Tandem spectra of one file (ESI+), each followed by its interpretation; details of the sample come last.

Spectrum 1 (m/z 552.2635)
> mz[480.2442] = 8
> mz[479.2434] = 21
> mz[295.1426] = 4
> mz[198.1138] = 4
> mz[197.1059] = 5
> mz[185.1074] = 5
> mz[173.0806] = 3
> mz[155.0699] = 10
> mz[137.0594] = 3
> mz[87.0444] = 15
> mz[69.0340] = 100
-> [M+NH4]+ of C24H38O13, probably CC(O)CC(=O)OC(C)CC(=O)OC(C)CC(=O)OC(C)CC(=O)OC(C)CC(=O)OC(C)CC(=O)O. Likely class: Carboxylic acids and derivatives. RT 8.7 min.
Fragment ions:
69.0340: C4H5O+
87.0444: C4H7O2+
155.0699: C8H11O3+
Structure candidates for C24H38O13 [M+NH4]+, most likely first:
CC(O)CC(=O)OC(C)CC(=O)OC(C)CC(=O)OC(C)CC(=O)OC(C)CC(=O)OC(C)CC(=O)O, p=75%
not listed, p=25%

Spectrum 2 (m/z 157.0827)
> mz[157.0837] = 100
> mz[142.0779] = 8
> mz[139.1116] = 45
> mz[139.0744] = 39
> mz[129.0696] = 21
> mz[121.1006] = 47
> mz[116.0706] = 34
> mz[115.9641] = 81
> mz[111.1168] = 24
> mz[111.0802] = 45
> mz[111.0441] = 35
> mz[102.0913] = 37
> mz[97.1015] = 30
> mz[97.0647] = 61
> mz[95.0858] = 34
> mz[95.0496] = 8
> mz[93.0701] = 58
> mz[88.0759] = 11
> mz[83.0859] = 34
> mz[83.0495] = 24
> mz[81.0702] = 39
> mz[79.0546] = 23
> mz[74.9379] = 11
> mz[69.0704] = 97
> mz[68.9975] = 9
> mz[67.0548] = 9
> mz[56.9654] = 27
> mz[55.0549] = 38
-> Ion formula probably C6H14NaO3+. Another ion of the same compound would help confirm this. RT 8.6 min.

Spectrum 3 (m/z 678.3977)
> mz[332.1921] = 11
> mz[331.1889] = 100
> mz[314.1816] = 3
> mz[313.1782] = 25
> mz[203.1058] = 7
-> Likely 15-Hydroxy-7-oxodehydroabietic acid, CC(C)(O)c1ccc2c(c1)C(=O)CC1C(C)(C(=O)O)CCCC21C or a close isomer (C20H26O4, [2M+NH4]+). Likely class: Prenol lipids. Another ion of the same compound would help confirm this. RT 8.6 min.
Fragment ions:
203.1058: C13H15O2+
313.1782: C20H25O3+
331.1889: C20H27O4+

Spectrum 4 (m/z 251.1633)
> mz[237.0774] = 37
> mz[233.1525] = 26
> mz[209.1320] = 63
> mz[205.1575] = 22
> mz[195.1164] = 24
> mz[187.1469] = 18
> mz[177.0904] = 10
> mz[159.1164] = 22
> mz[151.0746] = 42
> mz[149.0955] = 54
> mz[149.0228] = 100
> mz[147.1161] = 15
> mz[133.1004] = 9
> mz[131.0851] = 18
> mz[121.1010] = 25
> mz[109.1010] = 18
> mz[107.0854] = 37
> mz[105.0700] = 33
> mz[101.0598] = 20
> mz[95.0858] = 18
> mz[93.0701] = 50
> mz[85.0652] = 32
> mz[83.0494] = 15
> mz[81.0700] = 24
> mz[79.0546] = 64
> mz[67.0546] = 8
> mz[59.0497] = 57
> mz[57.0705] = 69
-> Likely formula C15H22O3 ([M+H]+, ion C15H23O3+). RT 8.8 min.
Fragment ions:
57.0705: C4H9+
59.0497: C3H7O+
67.0546: C5H7+
79.0546: C6H7+
81.0700: C6H9+
83.0494: C5H7O+
85.0652: C5H9O+
93.0701: C7H9+
95.0858: C7H11+
101.0598: C5H9O2+
105.0700: C8H9+
107.0854: C8H11+
109.1010: C8H13+
121.1010: C9H13+
131.0851: C10H11+
133.1004: C10H13+
147.1161: C11H15+
149.0955: C10H13O+
151.0746: C9H11O2+
159.1164: C12H15+ loss of C3H8O3
177.0904: C11H13O2+ loss of C4H10O
205.1575: C14H21O+ loss of CH2O2
233.1525: C15H21O2+ loss of H2O

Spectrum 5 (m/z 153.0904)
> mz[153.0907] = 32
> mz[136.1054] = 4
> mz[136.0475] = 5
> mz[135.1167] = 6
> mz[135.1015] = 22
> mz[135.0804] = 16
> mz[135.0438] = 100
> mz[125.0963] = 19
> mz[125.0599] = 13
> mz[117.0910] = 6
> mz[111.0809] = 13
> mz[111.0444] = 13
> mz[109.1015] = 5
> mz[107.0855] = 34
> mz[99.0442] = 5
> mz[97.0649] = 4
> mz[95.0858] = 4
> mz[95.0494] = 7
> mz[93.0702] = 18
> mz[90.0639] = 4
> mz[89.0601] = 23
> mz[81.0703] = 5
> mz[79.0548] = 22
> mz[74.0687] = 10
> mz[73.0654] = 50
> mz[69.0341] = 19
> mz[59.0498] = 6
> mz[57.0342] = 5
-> The ion is C9H13O2+. May be an in-source fragment. RT 8.7 min.
Fragment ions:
57.0342: C3H5O+ loss of C6H8O
59.0498: C3H7O+ loss of C6H6O
69.0341: C4H5O+ loss of C5H8O
73.0654: C4H9O+ loss of C5H4O
79.0548: C6H7+ loss of C3H6O2
81.0703: C6H9+ loss of C3H4O2
93.0702: C7H9+ loss of C2H4O2
95.0494: C6H7O+ loss of C3H6O
95.0858: C7H11+ loss of C2H2O2
97.0649: C6H9O+ loss of C3H4O
99.0442: C5H7O2+ loss of C4H6
107.0855: C8H11+ loss of CH2O2
109.1015: C8H13+ loss of CO2
111.0444: C6H7O2+ loss of C3H6
111.0809: C7H11O+ loss of C2H2O
125.0599: C7H9O2+ loss of C2H4
125.0963: C8H13O+ loss of CO
135.0804: C9H11O+ loss of H2O
153.0907: C9H13O2+ (precursor)

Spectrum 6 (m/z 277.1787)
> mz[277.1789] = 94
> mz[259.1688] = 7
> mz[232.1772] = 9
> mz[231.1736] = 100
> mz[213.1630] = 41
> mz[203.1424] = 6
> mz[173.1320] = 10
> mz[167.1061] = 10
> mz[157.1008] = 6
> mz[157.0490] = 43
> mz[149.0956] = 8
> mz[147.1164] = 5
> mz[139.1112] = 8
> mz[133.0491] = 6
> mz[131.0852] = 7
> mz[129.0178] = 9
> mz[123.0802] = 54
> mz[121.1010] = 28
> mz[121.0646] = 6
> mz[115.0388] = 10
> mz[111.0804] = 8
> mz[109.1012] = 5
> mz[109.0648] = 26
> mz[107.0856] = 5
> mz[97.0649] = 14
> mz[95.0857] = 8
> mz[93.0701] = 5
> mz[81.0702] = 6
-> Tentatively 13-Keto-8(14)-Podocarpen-18-oic acid, CC1(C(=O)O)CCCC2(C)C3CCC(=O)C=C3CCC12 (C17H24O3, [M+H]+). RT 8.7 min.
Fragment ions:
81.0702: C6H9+
93.0701: C7H9+
95.0857: C7H11+
97.0649: C6H9O+
107.0856: C8H11+
109.0648: C7H9O+
109.1012: C8H13+
111.0804: C7H11O+
115.0388: C5H7O3+
121.0646: C8H9O+
121.1010: C9H13+
123.0802: C8H11O+
131.0852: C10H11+
139.1112: C9H15O+
147.1164: C11H15+
149.0956: C10H13O+
157.1008: C12H13+
167.1061: C10H15O2+
173.1320: C13H17+
203.1424: C14H19O+ loss of C3H6O2
213.1630: C16H21+ loss of CH2O2 + H2O
231.1736: C16H23O+ loss of CH2O2
259.1688: C17H23O2+ loss of H2O
277.1789: C17H25O3+ (precursor)
Structure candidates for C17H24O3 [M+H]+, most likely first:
13-Keto-8(14)-Podocarpen-18-oic acid, CC1(C(=O)O)CCCC2(C)C3CCC(=O)C=C3CCC12, p=60%
CC1(C(=O)O)CCC2C(CCC3=CC(=O)CCC32C)C1, p=4%
CC(C)=C1CC(C)(C(=O)O)C23CCCC12CC(=O)CC3, p=3%
not listed, p=33%

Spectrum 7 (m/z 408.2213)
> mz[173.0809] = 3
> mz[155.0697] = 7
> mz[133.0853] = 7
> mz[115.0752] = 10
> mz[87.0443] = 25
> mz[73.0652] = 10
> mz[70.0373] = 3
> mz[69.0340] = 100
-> Ion formula probably C18H34NO9+. A better scan would help confirm this. RT 8.6 min.
Fragment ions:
69.0340: C4H5O+
73.0652: C4H9O+
87.0443: C4H7O2+
115.0752: C6H11O2+
133.0853: C6H13O3+
155.0697: C8H11O3+

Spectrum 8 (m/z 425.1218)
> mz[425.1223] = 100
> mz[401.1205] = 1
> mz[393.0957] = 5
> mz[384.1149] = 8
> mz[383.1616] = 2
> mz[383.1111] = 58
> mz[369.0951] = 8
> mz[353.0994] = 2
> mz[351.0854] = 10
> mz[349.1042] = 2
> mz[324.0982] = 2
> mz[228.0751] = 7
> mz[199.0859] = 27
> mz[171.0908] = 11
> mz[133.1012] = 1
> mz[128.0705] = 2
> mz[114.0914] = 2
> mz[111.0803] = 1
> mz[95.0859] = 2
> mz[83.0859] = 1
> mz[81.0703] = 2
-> Likely formula C23H20O8 ([M+H]+, ion C23H21O8+). Likely class: Coumarins and derivatives. RT 8.6 min.
Fragment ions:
351.0854: C20H15O6+ loss of C3H6O2
369.0951: C20H17O7+ loss of C3H4O
383.1111: C21H19O7+ loss of C2H2O
393.0957: C22H17O7+ loss of CH4O
425.1223: C23H21O8+ (precursor)
Structure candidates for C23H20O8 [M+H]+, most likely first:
demethylkotanin, COc1cc(C)c2c(OC)cc(=O)oc2c1-c1c(O)cc(C)c2c(OC)cc(=O)oc12, p=12%
Isokotanin B, COc1cc2oc(=O)cc(OC)c2c(C)c1-c1c(O)cc2oc(=O)cc(OC)c2c1C, p=3%
not listed, p=85%

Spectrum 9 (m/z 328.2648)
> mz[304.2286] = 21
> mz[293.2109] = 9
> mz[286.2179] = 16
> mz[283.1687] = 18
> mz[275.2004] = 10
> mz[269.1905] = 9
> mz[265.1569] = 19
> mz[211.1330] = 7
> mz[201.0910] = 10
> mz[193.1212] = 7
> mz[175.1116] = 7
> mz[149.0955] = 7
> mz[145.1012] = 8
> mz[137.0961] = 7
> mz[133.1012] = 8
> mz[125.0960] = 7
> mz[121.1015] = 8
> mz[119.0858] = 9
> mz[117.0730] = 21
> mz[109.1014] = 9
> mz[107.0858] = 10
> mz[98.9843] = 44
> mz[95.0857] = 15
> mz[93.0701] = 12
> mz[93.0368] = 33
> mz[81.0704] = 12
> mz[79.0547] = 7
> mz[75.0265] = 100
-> Losses from the precursor: C3H6 to 286.2179. By mass alone: 145.1012 C11H13+, 137.0961 C9H13O+, 133.1012 C10H13+, 125.0960 C8H13O+, 121.1015 C9H13+, 119.0858 C9H11+, 109.1014 C8H13+, 107.0858 C8H11+, 95.0857 C7H11+, 93.0701 C7H9+, 81.0704 C6H9+, 79.0547 C6H7+. Formula: undetermined. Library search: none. RT 8.6 min.

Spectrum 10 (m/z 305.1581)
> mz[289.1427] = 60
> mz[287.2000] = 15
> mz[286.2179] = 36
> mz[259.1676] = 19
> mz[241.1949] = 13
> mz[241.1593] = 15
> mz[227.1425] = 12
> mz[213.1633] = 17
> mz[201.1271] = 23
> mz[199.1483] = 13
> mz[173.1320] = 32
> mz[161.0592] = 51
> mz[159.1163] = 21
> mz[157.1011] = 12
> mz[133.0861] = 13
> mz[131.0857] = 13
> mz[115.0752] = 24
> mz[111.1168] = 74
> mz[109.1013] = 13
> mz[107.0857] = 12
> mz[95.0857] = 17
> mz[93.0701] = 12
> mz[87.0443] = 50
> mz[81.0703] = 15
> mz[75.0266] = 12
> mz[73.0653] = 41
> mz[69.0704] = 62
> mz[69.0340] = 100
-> Ion formula probably C14H25O7+. RT 8.5 min.
Fragment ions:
69.0340: C4H5O+
69.0704: C5H9+
73.0653: C4H9O+
81.0703: C6H9+
87.0443: C4H7O2+
93.0701: C7H9+
95.0857: C7H11+
107.0857: C8H11+
109.1013: C8H13+
111.1168: C8H15+
115.0752: C6H11O2+
131.0857: C10H11+
133.0861: C6H13O3+
157.1011: C12H13+
159.1163: C12H15+
161.0592: C10H9O2+
173.1320: C13H17+

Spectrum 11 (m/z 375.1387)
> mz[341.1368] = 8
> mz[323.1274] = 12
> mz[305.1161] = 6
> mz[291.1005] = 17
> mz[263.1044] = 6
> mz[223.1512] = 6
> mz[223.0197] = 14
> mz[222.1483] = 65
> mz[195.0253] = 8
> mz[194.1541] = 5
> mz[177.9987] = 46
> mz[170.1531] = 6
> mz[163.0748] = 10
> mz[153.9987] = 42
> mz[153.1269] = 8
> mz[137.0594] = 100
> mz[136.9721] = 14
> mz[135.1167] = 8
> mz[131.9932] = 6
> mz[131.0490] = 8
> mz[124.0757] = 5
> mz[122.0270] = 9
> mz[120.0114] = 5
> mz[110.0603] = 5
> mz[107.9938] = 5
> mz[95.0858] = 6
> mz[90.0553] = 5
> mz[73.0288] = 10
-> Formula candidates: C15H23N2O9+ (score 0.66, explains 77%). If right, neutral C15H22N2O9, [M+H]+. If C15H23N2O9+: assigned ions: 223.0197 C5H7N2O8+, 222.1483 C13H20NO2+, 195.0253 C4H7N2O7+, 194.1541 C12H20NO+, 177.9987 C4H4NO7+, 170.1531 C10H20NO+, 163.0748 C10H11O2+, 153.9987 C2H4NO7+, 153.1269 C10H17O+, 137.0594 C8H9O2+, 136.9721 C2HO7+, 135.1167 C10H15+, 131.9932 C3H2NO5+, 131.0490 C9H7O+, 124.0757 C7H10NO+, 110.0603 C6H8NO+, 95.0858 C7H11+, 90.0553 C3H8NO2+, 73.0288 C3H5O2+. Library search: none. RT 8.5 min.

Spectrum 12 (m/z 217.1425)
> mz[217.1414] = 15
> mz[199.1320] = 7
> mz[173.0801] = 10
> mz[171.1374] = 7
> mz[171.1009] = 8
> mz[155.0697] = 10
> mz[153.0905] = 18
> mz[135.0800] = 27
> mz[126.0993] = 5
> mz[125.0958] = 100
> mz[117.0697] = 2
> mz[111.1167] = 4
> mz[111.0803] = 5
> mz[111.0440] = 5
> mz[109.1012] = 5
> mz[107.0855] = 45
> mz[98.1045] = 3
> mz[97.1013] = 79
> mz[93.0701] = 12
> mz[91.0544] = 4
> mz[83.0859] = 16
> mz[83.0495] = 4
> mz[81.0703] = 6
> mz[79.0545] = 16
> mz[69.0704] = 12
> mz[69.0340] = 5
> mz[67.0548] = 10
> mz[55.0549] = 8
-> Tentatively azelaic acid monoethyl ester, CCOC(=O)CCCCCCCC(=O)O (C11H20O4, [M+H]+). RT 8.7 min.
Fragment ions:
55.0549: C4H7+
67.0548: C5H7+
69.0340: C4H5O+
69.0704: C5H9+
79.0545: C6H7+
81.0703: C6H9+
83.0859: C6H11+
93.0701: C7H9+
97.1013: C7H13+
107.0855: C8H11+
109.1012: C8H13+
111.0440: C6H7O2+
111.0803: C7H11O+
125.0958: C8H13O+ loss of C3H8O3
135.0800: C9H11O+ loss of C2H10O3
153.0905: C9H13O2+ loss of C2H8O2
155.0697: C8H11O3+ loss of C3H10O
171.1009: C9H15O3+ loss of C2H6O
171.1374: C10H19O2+ loss of CH2O2
173.0801: C8H13O4+ loss of C3H8
199.1320: C11H19O3+ loss of H2O
217.1414: C11H21O4+ (precursor)
Structure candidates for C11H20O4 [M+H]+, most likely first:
azelaic acid monoethyl ester, CCOC(=O)CCCCCCCC(=O)O, p=54%
Undecanedioic acid, O=C(O)CCCCCCCCCC(=O)O, p=3%
not listed, p=43%

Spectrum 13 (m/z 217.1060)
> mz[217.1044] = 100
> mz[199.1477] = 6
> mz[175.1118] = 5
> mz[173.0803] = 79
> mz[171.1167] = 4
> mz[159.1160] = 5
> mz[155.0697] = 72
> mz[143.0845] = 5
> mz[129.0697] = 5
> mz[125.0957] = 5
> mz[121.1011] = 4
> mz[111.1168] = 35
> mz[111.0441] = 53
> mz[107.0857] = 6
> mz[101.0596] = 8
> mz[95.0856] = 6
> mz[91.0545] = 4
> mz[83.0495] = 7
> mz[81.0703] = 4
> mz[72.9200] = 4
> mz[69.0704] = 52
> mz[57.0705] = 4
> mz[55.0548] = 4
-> Formula candidates: C10H17O5+ (score 0.83, explains 82%). If right, neutral C10H16O5, [M+H]+. If C10H17O5+: peaks explained: 173.0803 C8H13O4+, 155.0697 C8H11O3+, 125.0957 C8H13O+, 121.1011 C9H13+, 111.1168 C8H15+, 111.0441 C6H7O2+, 107.0857 C8H11+, 101.0596 C5H9O2+, 95.0856 C7H11+, 91.0545 C7H7+, 83.0495 C5H7O+, 81.0703 C6H9+, 69.0704 C5H9+, 57.0705 C4H9+, 55.0548 C4H7+. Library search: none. RT 8.6 min.

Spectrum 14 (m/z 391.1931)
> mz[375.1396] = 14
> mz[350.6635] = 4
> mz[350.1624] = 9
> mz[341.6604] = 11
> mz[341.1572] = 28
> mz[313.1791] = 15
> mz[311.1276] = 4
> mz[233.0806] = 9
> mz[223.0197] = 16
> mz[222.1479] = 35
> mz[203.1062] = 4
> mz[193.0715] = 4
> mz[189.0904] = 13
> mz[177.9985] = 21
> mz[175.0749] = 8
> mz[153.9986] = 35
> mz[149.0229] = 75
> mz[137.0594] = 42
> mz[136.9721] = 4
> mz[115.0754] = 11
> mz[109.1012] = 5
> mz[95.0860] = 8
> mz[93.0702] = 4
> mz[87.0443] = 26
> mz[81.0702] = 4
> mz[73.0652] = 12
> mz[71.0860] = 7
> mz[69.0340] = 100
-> By mass alone: 115.0754 C6H11O2+, 95.0860 C7H11+, 87.0443 C4H7O2+, 73.0652 C4H9O+, 71.0860 C5H11+, 69.0340 C4H5O+. Formula: undetermined. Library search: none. RT 8.6 min.

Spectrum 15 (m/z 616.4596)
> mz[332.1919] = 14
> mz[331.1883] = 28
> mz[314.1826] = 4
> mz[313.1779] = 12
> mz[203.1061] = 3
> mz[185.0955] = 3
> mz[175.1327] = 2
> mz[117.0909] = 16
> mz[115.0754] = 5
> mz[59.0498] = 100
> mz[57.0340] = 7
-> [M+NH4]+ of C30H62O11, probably PPG (10), CC(O)COC(C)COC(C)COC(C)COC(C)COC(C)COC(C)COC(C)COC(C)COC(C)CO. Likely class: Organooxygen compounds. RT 8.6 min.
Fragment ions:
57.0340: C3H5O+
59.0498: C3H7O+
115.0754: C6H11O2+
117.0909: C6H13O2+
Structure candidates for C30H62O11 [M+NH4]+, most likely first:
PPG (10), CC(O)COC(C)COC(C)COC(C)COC(C)COC(C)COC(C)COC(C)COC(C)COC(C)CO, p=85%
not listed, p=15%

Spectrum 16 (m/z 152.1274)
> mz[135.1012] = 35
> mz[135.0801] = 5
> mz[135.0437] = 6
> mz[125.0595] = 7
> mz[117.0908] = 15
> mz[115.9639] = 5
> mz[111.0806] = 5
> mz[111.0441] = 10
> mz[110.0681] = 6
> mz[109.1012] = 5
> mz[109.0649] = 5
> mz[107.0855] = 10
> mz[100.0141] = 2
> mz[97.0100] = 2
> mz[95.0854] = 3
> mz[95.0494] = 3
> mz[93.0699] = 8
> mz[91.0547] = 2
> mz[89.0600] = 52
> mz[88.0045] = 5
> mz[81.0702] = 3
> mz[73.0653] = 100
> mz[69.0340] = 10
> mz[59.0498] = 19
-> Tentatively 2-(2-Ethoxyethoxy)ethanol, CCOCCOCCO or a related isomer (C6H14O3, [M+NH4]+). Likely class: Organooxygen compounds. RT 8.6 min.
Fragment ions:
59.0498: C3H7O+ loss of C3H11NO2
69.0340: C4H5O+ loss of C2H13NO2
73.0653: C4H9O+ loss of C2H9NO2
89.0600: C4H9O2+ loss of C2H9NO
117.0908: C6H13O2+ loss of H2O + NH3
135.1012: C6H15O3+ loss of NH3
Structure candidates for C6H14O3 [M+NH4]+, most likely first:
2-(2-Ethoxyethoxy)ethanol, CCOCCOCCO, p=49%
not listed, p=51%

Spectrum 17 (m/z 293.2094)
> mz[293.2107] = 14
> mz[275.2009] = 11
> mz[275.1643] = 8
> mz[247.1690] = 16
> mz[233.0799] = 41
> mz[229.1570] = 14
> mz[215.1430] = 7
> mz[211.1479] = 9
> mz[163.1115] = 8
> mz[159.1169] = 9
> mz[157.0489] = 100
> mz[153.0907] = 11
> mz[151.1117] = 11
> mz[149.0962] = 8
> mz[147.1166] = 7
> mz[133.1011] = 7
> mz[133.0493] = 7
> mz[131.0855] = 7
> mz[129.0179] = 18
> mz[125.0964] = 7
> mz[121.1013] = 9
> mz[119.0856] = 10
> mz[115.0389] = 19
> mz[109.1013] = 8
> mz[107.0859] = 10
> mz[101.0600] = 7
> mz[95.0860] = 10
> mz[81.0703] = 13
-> Ion formula probably C18H29O3+. A better scan would help confirm this. Some main peaks are unassigned, so the spectrum may be mixed. RT 8.5 min.

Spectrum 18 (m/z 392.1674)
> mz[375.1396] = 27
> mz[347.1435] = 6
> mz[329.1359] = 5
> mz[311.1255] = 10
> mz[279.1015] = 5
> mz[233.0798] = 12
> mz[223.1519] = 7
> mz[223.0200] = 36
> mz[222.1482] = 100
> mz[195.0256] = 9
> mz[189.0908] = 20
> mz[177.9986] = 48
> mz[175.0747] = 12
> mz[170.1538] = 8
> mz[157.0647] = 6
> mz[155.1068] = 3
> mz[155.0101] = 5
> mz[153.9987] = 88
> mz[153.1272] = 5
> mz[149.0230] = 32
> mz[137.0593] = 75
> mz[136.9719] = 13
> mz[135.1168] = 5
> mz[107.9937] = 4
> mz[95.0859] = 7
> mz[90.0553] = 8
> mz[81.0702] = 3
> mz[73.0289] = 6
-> Ion formula probably C20H26NO7+. A better scan would help confirm this. RT 8.5 min.
Fragment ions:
73.0289: C3H5O2+
95.0859: C7H11+
135.1168: C10H15+
136.9719: C2HO7+
137.0593: C8H9O2+
149.0230: C8H5O3+
153.1272: C10H17O+
153.9987: C2H4NO7+
157.0647: C11H9O+
170.1538: C10H20NO+
175.0747: C11H11O2+
177.9986: C4H4NO7+
189.0908: C12H13O2+
222.1482: C13H20NO2+
233.0798: C13H13O4+
279.1015: C18H15O3+

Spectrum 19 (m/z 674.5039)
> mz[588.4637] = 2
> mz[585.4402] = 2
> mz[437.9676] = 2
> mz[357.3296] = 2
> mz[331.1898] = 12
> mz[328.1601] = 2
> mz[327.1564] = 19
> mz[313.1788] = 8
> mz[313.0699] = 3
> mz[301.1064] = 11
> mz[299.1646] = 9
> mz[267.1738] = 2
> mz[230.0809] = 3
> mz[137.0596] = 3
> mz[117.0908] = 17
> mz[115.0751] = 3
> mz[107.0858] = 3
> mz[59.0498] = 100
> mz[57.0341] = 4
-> By mass alone: 117.0908 C6H13O2+, 59.0498 C3H7O+. Formula: undetermined. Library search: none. RT 8.8 min.

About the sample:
Listed for the study as a whole: Bacteria, Fungi
Mass spectrometer: Q Exactive Plus
Run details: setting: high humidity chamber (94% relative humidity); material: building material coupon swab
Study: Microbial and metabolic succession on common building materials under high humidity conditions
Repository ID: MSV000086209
